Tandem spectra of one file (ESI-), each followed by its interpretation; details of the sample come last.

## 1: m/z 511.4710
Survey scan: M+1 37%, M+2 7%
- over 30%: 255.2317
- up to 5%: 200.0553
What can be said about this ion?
Ion formula C32H63O4-; adduct and structure open. A better scan would help confirm this. RT 2.4 min. Collision energy 30.
Peak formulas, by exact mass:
  255.2317 C16H31O2-

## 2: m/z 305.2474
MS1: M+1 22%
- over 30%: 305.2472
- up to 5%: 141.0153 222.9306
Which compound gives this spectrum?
Ion formula C20H33O2-; adduct and structure open. A better scan would help confirm this. RT 2.3 min. Collision energy 30.

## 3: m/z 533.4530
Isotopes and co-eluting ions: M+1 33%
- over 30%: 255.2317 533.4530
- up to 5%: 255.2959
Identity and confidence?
Ion formula C32H62NaO4-; adduct and structure open. This ion alone may not settle the call. RT 2.3 min. Collision energy 30.
Peak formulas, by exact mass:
  533.4530 C32H62NaO4- (precursor)
  255.2317 C16H31O2-

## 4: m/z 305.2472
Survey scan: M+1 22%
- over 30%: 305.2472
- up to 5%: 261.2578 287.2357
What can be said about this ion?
Ion formula C20H33O2-; adduct and structure open. A better scan would help confirm this. RT 2.2 min. Collision energy 30.
Peak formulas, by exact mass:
  305.2472 C20H33O2- (precursor)
  287.2357 C20H31O- loss of H2O
  261.2578 C19H33- loss of CO2

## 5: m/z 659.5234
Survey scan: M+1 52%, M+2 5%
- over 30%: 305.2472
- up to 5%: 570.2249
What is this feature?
Ion formula probably C41H71O6-. RT 2.2 min. Collision energy 30.
Peak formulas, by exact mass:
  305.2472 C20H33O2-

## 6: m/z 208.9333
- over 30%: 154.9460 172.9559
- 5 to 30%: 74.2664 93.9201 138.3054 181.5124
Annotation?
Ion formula C7H4Cl3O-; adduct and structure open. A better scan would help confirm this. RT 2.3 min. Collision energy 30.
Peak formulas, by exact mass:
  172.9559 C7H3Cl2O- loss of HCl

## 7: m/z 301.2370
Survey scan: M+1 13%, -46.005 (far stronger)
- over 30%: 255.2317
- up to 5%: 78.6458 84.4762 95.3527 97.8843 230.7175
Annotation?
Ion formula C17H33O4-; adduct and structure open. A better scan would help confirm this. RT 2.3 min. Collision energy 30.
Peak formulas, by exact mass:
  255.2317 C16H31O2- loss of CH2O2

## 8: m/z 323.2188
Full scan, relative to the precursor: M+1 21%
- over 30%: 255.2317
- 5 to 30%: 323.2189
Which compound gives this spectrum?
C17H32NaO4-; most likely C17H34O4 as [M+Na-2H]-. No structure assigned. Class: Fatty Acyls. This ion alone may not settle the call. RT 2.3 min. Collision energy 30.
Peak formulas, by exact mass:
  323.2189 C17H32NaO4- (precursor)
  255.2317 C16H31O2- loss of CHNaO2

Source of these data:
Sample origin: Homo sapiens
Acquired on: Thermo Q Exactive Plus Orbitrap
Method: CSH, negative mode
Time: time point 12
Material: jejunum lumen supernatant
Sample metadata: factor: Time point 12
Title: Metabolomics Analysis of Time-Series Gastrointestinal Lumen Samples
